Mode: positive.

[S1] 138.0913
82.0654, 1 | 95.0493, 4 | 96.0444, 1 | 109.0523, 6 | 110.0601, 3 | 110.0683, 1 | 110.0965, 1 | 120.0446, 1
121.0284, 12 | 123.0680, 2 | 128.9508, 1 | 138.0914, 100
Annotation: Ion C8H12NO+, likely [M+H]+ of C8H11NO; structure open. tR 37 s.
Assigned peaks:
138.0914 precursor
110.0965 C7H12N+ (loss of CO)
110.0601 C6H8NO+ (loss of C2H4)
109.0523 C6H7NO+•
96.0444 C5H6NO+ (loss of C3H6)
95.0493 C6H7O+ (loss of C2H5N)
82.0654 C5H8N+ (loss of C3H4O)

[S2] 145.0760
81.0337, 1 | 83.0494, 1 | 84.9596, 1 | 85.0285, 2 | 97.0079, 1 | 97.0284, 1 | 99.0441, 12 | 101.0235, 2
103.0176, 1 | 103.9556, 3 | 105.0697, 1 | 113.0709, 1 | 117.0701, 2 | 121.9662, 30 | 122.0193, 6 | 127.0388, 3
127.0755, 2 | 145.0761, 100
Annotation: Low-mass fragments fit 117.0701 C9H9+. No formula scored well. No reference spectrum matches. tR 39 s.

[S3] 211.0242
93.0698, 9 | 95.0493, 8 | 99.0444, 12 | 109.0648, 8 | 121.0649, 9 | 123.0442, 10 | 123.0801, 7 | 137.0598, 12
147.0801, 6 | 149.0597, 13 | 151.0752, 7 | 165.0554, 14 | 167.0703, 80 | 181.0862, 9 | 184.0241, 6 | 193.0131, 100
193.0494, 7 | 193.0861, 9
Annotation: Ion C9H7O6+, likely [M+H]+ of C9H6O6; structure open. tR 40 s.

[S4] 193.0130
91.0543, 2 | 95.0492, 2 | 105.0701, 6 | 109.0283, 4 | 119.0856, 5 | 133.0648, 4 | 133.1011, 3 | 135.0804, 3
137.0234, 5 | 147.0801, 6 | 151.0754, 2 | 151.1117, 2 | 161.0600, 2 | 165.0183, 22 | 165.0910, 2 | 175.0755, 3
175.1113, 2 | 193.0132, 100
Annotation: Ion C9H5O5+, likely [M+H]+ of C9H4O5; structure open. tR 86 s.

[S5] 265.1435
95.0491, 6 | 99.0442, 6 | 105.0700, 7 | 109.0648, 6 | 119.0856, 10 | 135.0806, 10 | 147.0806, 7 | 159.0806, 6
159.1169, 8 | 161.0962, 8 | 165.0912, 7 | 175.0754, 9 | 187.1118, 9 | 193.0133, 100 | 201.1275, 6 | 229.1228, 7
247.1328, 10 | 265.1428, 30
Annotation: Ion C15H21O4+, likely [M+H]+ of C15H20O4; structure open. tR 144 s.

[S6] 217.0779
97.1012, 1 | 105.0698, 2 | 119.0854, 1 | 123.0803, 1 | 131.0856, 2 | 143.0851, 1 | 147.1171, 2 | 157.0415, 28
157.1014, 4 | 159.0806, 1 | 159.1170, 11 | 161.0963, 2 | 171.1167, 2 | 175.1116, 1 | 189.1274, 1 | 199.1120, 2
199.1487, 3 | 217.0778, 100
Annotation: Tentative composition C13H14OP+. This spectrum alone may not be enough to confirm it. tR 208 s.

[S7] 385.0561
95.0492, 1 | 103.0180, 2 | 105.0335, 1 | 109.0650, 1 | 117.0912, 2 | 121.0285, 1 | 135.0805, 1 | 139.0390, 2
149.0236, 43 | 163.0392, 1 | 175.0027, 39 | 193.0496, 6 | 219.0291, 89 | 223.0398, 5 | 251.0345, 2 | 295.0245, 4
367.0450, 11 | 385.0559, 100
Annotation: Ion C19H13O9+, likely [M+H]+ of C19H12O9; structure open. tR 220 s.
Possible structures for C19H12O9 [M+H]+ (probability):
34% O=C(O)c1ccc(C(=O)OCCOC(=O)c2ccc3c(c2)C(=O)OC3=O)cc1
66% not listed
Assigned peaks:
385.0559 precursor
367.0450 C19H11O8+ (loss of H2O)
219.0291 C11H7O5+
149.0236 C8H5O3+

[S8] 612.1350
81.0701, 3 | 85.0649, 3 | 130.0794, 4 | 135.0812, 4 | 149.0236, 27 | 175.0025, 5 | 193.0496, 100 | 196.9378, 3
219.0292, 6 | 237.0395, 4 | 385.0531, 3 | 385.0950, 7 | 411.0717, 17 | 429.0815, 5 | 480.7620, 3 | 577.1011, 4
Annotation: Tentative composition C29H26NO14+. tR 275 s.
Assigned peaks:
429.0815 C21H17O10+
411.0717 C21H15O9+
219.0292 C11H7O5+
193.0496 C10H9O4+
149.0236 C8H5O3+

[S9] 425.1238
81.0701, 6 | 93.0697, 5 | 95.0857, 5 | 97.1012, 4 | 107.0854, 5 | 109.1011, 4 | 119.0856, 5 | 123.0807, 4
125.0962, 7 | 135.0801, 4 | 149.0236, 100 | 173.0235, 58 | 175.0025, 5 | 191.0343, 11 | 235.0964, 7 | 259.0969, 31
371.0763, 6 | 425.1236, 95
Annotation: Tentative composition C23H21O8+. tR 283 s.
Assigned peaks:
425.1236 precursor
371.0763 C19H15O8+ (loss of C4H6)
259.0969 C15H15O4+
235.0964 C13H15O4+
191.0343 C10H7O4+
149.0236 C8H5O3+
125.0962 C8H13O+
119.0856 C9H11+
109.1011 C8H13+
107.0854 C8H11+
97.1012 C7H13+
95.0857 C7H11+
93.0697 C7H9+
81.0701 C6H9+

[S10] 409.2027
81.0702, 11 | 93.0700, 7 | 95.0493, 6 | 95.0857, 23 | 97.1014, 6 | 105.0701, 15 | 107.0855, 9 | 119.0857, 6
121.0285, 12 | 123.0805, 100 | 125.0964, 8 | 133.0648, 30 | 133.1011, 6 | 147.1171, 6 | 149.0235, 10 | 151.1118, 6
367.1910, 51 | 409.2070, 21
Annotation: Mass differences fit C2H2O to 367.1910. Low-mass fragments fit 151.1118 C10H15O+, 147.1171 C11H15+, 133.1011 C10H13+, 125.0964 C8H13O+, 119.0857 C9H11+, 107.0855 C8H11+, 105.0701 C8H9+, 97.1014 C7H13+, 95.0857 C7H11+, 95.0493 C6H7O+, 93.0700 C7H9+, 81.0702 C6H9+. Ranked ion formulas (unconfirmed): C25H29O5+ (100% of fragment height). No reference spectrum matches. tR 288 s.

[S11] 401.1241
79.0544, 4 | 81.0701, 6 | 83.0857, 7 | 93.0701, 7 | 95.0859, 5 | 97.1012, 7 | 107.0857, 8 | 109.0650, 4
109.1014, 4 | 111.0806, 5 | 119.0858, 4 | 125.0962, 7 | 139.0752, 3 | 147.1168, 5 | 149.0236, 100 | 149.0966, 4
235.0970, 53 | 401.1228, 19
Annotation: Ion C21H21O8+, likely [M+H]+ of C21H20O8; structure open. tR 288 s.
Assigned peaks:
401.1228 precursor
235.0970 C13H15O4+
149.0966 C10H13O+
149.0236 C8H5O3+
147.1168 C11H15+
125.0962 C8H13O+
119.0858 C9H11+
111.0806 C7H11O+
109.1014 C8H13+
107.0857 C8H11+
97.1012 C7H13+
95.0859 C7H11+
93.0701 C7H9+
83.0857 C6H11+
81.0701 C6H9+

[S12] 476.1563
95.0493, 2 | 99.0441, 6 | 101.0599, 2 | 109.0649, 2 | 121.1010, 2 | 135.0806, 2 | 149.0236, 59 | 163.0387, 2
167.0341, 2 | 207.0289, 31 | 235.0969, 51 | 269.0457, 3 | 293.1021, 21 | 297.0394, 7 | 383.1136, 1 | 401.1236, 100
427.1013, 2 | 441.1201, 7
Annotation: Ion C23H26NO10+, likely [M+NH4]+ of C23H22O10; structure open. tR 291 s.
Assigned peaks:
441.1201 C23H21O9+ (loss of H2O + NH3)
401.1236 C21H21O8+ (loss of C2H5NO2)
297.0394 C16H9O6+
293.1021 C15H17O6+
235.0969 C13H15O4+
207.0289 C10H7O5+
149.0236 C8H5O3+
99.0441 C5H7O2+

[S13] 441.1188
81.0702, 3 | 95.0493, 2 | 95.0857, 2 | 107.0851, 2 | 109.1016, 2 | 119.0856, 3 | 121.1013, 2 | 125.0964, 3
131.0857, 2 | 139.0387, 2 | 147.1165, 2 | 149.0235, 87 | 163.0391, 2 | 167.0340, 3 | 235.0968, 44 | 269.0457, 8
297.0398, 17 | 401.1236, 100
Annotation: Ranked ion formulas (unconfirmed): C23H21O9+ (98% of fragment height). If C23H21O9+: fragments: 297.0398 C16H9O6+, 269.0457 C15H9O5+, 235.0968 C13H15O4+, 149.0235 C8H5O3+. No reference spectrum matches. tR 292 s.

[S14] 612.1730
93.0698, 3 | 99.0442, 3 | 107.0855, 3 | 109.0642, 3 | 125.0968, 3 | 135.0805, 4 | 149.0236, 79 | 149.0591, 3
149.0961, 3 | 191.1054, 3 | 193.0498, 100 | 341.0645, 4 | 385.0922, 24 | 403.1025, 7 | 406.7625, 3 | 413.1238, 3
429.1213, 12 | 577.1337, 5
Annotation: Ion C30H30NO13+, likely [M+NH4]+ of C30H26O13; structure open. Class: Carboxylic acids and derivatives. tR 293 s.
Possible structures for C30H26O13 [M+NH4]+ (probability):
25% O=C(O)c1ccc(C(=O)OCCOC(=O)c2ccc(C(=O)OCCOC(=O)c3ccc(C(=O)OCCO)cc3)cc2)cc1
75% not listed
Assigned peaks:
577.1337 C30H25O12+ (loss of H2O + NH3)
429.1213 C25H19NO6+•
403.1025 C20H19O9+
385.0922 C20H17O8+
193.0498 C10H9O4+
149.0236 C8H5O3+

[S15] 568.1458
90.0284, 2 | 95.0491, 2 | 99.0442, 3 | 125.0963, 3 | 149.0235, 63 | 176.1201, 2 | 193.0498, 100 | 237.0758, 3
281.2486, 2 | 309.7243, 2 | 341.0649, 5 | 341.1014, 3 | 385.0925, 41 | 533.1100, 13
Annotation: [M+NH4]+ of C28H22O12; a weak lead is O=C(O)c1ccc(C(=O)OCCOC(=O)c2ccc(C(=O)OCCOC(=O)c3ccc(C(=O)O)cc3)cc2)cc1 or something close to it. Class: Carboxylic acids and derivatives. tR 303 s.
Possible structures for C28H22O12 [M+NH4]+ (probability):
35% O=C(O)c1ccc(C(=O)OCCOC(=O)c2ccc(C(=O)OCCOC(=O)c3ccc(C(=O)O)cc3)cc2)cc1
4% O=C(O)c1ccccc1C(=O)OCCOC(=O)c1ccccc1C(=O)OCCOC(=O)c1ccccc1C(=O)O (in silico)
61% not listed
Assigned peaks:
533.1100 C28H21O11+ (loss of H2O + NH3)
385.0925 C20H17O8+
341.0649 C18H13O7+
193.0498 C10H9O4+
149.0235 C8H5O3+

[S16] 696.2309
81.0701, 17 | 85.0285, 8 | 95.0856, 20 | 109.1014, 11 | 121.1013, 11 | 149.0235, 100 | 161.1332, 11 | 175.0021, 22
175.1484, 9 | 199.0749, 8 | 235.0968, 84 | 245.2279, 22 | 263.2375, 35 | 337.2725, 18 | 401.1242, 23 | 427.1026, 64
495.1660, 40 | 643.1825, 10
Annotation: Low-mass fragments fit 161.1332 C12H17+, 109.1014 C8H13+, 95.0856 C7H11+, 85.0285 C4H5O2+, 81.0701 C6H9+. No formula scored well. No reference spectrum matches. tR 332 s.

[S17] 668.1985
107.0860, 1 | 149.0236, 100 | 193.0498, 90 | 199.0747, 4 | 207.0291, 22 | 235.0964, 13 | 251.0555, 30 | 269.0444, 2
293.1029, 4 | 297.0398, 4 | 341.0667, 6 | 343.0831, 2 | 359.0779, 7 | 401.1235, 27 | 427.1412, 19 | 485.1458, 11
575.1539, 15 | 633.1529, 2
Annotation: Ranked ion formulas (unconfirmed): C33H34NO14+ (96% of fragment height). If C33H34NO14+: peaks explained: 575.1539 C31H27O11+, 485.1458 C25H25O10+, 401.1235 C21H21O8+, 359.0779 C18H15O8+, 341.0667 C18H13O7+, 297.0398 C16H9O6+, 251.0555 C12H11O6+, 235.0964 C13H15O4+, 207.0291 C10H7O5+, 199.0747 C13H11O2+, 193.0498 C10H9O4+, 149.0236 C8H5O3+. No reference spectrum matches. tR 335 s.

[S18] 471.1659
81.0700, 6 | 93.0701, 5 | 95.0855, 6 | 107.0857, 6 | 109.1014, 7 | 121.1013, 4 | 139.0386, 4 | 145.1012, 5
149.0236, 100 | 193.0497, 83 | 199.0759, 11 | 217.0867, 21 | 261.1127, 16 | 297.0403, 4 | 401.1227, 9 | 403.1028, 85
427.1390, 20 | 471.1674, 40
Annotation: Ion C25H27O9+, likely [M+H]+ of C25H26O9; structure open. tR 350 s.
Assigned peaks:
471.1674 precursor
427.1390 C23H23O8+ (loss of C2H4O)
403.1028 C20H19O9+ (loss of C5H8)
401.1227 C21H21O8+ (loss of C4H6O)
261.1127 C15H17O4+
217.0867 C13H13O3+
199.0759 C13H11O2+
193.0497 C10H9O4+
149.0236 C8H5O3+
145.1012 C11H13+
109.1014 C8H13+
107.0857 C8H11+
95.0855 C7H11+
93.0701 C7H9+
81.0700 C6H9+

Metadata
Organism listed for the study: Homo sapiens
Instrument: Q Exactive
Study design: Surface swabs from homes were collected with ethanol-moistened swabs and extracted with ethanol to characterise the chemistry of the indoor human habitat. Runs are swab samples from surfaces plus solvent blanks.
Setting: house
Extract: ethanol
Material: surface swab
Project: Homechem LCMS data
MassIVE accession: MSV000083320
